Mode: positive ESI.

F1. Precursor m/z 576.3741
55.0548 [8] C4H7+
57.0704 [21] C4H9+
67.0547 [9] C5H7+
81.0701 [6] C6H9+
83.0858 [12] C6H11+
97.1014 [40] C7H13+
107.0857 [12] C8H11+
109.1014 [8] C8H13+
125.0963 [65]
127.1119 [14] C8H15O+
135.0806 [6] C9H11O+
143.1068 [5] C8H15O2+
153.0912 [9] C9H13O2+
171.1019 [14] C9H15O3+
189.1124 [56] C9H17O4+
201.1485 [4] C11H21O3+
227.1282 [100] C12H19O4+
228.1313 [6]
245.1386 [10] C12H21O5+
371.2433 [60] C20H35O6+
397.2228 [35]
415.2332 [27] C21H35O8+
541.3361 [19] C29H49O9+ (H2O + NH3 lost)
-> Ion formula probably C29H54NO10+. Elutes at 5.3 min.

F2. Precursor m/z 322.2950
57.0704 [5] C4H9+
71.0859 [4] C5H11+
89.0599 [85]
107.0704 [6] C4H11O3+
133.0861 [13]
151.0967 [100] C6H15O4+
304.1907 [4]
-> [M+NH4]+ of C17H36O4; probably 2-[2-(2-undecoxyethoxy)ethoxy]ethanol, CCCCCCCCCCCOCCOCCOCCO or a near isomer. Class: Organooxygen compounds. Confidence 0.71. Elutes at 5.3 min.
Chance of each structure for C17H36O4 [M+NH4]+: 2-[2-(2-undecoxyethoxy)ethoxy]ethanol, CCCCCCCCCCCOCCOCCOCCO (0.71); not listed (0.29)

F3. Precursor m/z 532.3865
55.0548 [10] C4H7+
57.0341 [5] C3H5O+
57.0704 [12] C4H9+
67.0546 [11] C5H7+
69.0703 [16] C5H9+
71.0859 [6] C5H11+
81.0701 [19] C6H9+
83.0858 [19] C6H11+
85.0650 [7] C5H9O+
93.0700 [6] C7H9+
95.0857 [20] C7H11+
97.1013 [41] C7H13+
99.0805 [6] C6H11O+
107.0856 [13] C8H11+
109.1014 [15] C8H13+
111.1170 [6] C8H15+
121.1013 [9]
123.0804 [5]
123.1169 [8] C9H15+
125.0962 [50]
133.1013 [7]
135.1170 [8] C10H15+
137.1327 [5] C10H17+
147.1170 [5] C11H15+
153.0913 [6] C9H13O2+
171.1018 [9] C9H15O3+
189.1123 [44] C9H17O4+
217.1956 [7] C16H25+
227.1282 [100] C12H19O4+
228.1316 [6]
245.1385 [70] C12H21O5+
271.2266 [26] C16H31O3+
327.2530 [29] C19H35O4+
447.3476 [5]
497.3480 [44] C28H49O7+ (H2O + NH3 lost)
498.3520 [5]
-> Ion formula probably C28H54NO8+. Elutes at 5.3 min.

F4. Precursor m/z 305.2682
57.0704 [25] C4H9+
71.0859 [21] C5H11+
81.0701 [5] C6H9+
85.1014 [14] C6H13+
89.0598 [100]
91.0543 [6] C7H7+
95.0855 [6] C7H11+
107.0703 [6] C4H11O3+
109.1013 [4] C8H13+
133.0860 [14]
151.0966 [36] C6H15O4+
287.2375 [4]
288.1959 [5]
-> [M+H]+ of C17H36O4; a weak lead is 2-[2-(2-undecoxyethoxy)ethoxy]ethanol, CCCCCCCCCCCOCCOCCOCCO or something close to it. Class: Organooxygen compounds. Confidence 0.62. Elutes at 5.3 min.
Chance of each structure for C17H36O4 [M+H]+: 2-[2-(2-undecoxyethoxy)ethoxy]ethanol, CCCCCCCCCCCOCCOCCOCCO (0.62); not listed (0.38)

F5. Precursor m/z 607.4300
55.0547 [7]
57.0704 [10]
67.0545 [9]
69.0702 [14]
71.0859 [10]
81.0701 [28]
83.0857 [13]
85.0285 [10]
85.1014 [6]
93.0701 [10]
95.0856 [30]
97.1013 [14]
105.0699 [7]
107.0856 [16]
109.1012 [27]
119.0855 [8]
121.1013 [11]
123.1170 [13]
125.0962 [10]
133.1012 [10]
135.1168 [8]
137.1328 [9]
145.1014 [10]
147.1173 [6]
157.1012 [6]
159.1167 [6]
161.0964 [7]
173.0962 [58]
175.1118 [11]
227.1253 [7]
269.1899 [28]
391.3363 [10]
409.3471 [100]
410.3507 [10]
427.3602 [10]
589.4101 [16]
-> Fragments with one fitting formula: 159.1167 C12H15+, 157.1012 C12H13+, 147.1173 C11H15+, 145.1014 C11H13+, 137.1328 C10H17+, 135.1168 C10H15+, 123.1170 C9H15+, 119.0855 C9H11+, 109.1012 C8H13+, 107.0856 C8H11+, 105.0699 C8H9+, 97.1013 C7H13+, 95.0856 C7H11+, 93.0701 C7H9+, 85.1014 C6H13+, 85.0285 C4H5O2+, 83.0857 C6H11+, 81.0701 C6H9+, 71.0859 C5H11+, 69.0702 C5H9+, 67.0545 C5H7+, 57.0704 C4H9+, 55.0547 C4H7+. Tentative formulas, best first: C34H59N2O7+ (score 0.20, explains 92%). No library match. Elutes at 5.4 min.

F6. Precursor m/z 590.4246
57.0704 [30] C4H9+
67.0546 [8] C5H7+
69.0702 [8] C5H9+
71.0859 [41] C5H11+
81.0701 [14] C6H9+
83.0857 [11] C6H11+
85.1013 [26] C6H13+
87.0441 [14] C4H7O2+
89.0598 [100]
93.0699 [13] C7H9+
95.0855 [13] C7H11+
97.1012 [20] C7H13+
107.0854 [8] C8H11+
109.1013 [11] C8H13+
121.0648 [25] C8H9O+
121.1012 [19]
125.0961 [24]
127.1118 [8] C8H15O+
133.0859 [67]
139.1117 [15] C9H15O+
147.0805 [10] C10H11O+
149.0963 [9] C10H13O+
165.0910 [15] C10H13O2+
177.1126 [14]
189.1121 [21] C9H17O4+
203.1275 [14] C10H19O4+
227.1280 [32] C12H19O4+
241.1436 [22] C13H21O4+
242.2843 [14] C16H36N+
247.2056 [23] C17H27O+
291.2314 [28] C19H31O2+
371.2430 [16] C20H35O6+
385.2594 [14] C21H37O6+
411.2381 [16]
429.2482 [10]
447.3483 [9] C28H47O4+
-> Ion C31H60NO9+, likely [M+NH4]+ of C31H56O9; structure open. Class: Phenol ethers. Confidence 0.83. Elutes at 5.4 min.
Chance of each structure for C31H56O9 [M+NH4]+: CCCCCCCCCc1ccc(OCCOCCOCCOCCOCCOCCOCCOCCO)cc1 (0.48); not listed (0.52)

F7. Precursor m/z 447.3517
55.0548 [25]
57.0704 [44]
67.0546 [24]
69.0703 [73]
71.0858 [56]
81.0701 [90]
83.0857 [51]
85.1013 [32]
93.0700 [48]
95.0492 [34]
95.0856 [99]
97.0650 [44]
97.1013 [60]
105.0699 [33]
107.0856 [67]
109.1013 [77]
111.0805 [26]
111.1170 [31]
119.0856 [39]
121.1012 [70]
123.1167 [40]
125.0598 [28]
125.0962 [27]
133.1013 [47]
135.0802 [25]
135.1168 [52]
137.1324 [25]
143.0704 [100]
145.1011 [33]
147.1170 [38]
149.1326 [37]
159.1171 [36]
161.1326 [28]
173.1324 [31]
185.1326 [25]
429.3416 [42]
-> Mass differences fit H2O to 429.3416. Fragments with one fitting formula: 173.1324 C13H17+, 161.1326 C12H17+, 159.1171 C12H15+, 149.1326 C11H17+, 147.1170 C11H15+, 145.1011 C11H13+, 143.0704 C7H11O3+, 137.1324 C10H17+, 135.1168 C10H15+, 125.0598 C7H9O2+, 123.1167 C9H15+, 119.0856 C9H11+, 111.1170 C8H15+, 111.0805 C7H11O+, 109.1013 C8H13+, 107.0856 C8H11+, 105.0699 C8H9+, 97.1013 C7H13+, 97.0650 C6H9O+, 95.0856 C7H11+, 95.0492 C6H7O+, 93.0700 C7H9+, 85.1013 C6H13+, 83.0857 C6H11+, 81.0701 C6H9+, 71.0858 C5H11+, 69.0703 C5H9+, 67.0546 C5H7+, 57.0704 C4H9+, 55.0548 C4H7+. Tentative formulas, best first: C25H51O4S+ (score 0.23, explains 100%). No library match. Elutes at 5.4 min.

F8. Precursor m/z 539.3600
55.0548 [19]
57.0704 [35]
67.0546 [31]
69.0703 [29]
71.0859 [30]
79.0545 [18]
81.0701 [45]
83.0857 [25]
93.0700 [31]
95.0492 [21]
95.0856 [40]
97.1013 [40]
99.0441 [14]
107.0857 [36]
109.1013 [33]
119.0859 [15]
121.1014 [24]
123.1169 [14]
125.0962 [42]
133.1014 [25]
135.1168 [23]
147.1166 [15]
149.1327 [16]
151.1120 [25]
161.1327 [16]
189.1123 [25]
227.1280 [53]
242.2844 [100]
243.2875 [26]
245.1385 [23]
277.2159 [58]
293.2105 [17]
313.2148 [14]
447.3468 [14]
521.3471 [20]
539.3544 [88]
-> Fragments with one fitting formula: 161.1327 C12H17+, 151.1120 C10H15O+, 149.1327 C11H17+, 147.1166 C11H15+, 135.1168 C10H15+, 123.1169 C9H15+, 119.0859 C9H11+, 109.1013 C8H13+, 107.0857 C8H11+, 99.0441 C5H7O2+, 97.1013 C7H13+, 95.0856 C7H11+, 95.0492 C6H7O+, 93.0700 C7H9+, 83.0857 C6H11+, 81.0701 C6H9+, 79.0545 C6H7+, 71.0859 C5H11+, 69.0703 C5H9+, 67.0546 C5H7+, 57.0704 C4H9+, 55.0548 C4H7+. Tentative formulas, best first: C29H52N2O5P+ (score 0.10, explains 96%). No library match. Elutes at 5.4 min.

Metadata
Source: Homo sapiens
MS platform: Q Exactive
Study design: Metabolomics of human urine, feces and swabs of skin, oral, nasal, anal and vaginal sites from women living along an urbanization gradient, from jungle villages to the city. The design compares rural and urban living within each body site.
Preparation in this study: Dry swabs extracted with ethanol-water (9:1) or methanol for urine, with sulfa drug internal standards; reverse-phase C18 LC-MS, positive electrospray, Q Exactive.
Sample metadata: method: C18 positive ESI, Q Exactive; extract: ethanol-water (9:1); material: nasal cavity; clinical group: healthy
Dataset: Amerindians UrbanizationGradient
Keywords: feces, urine, skin, urban
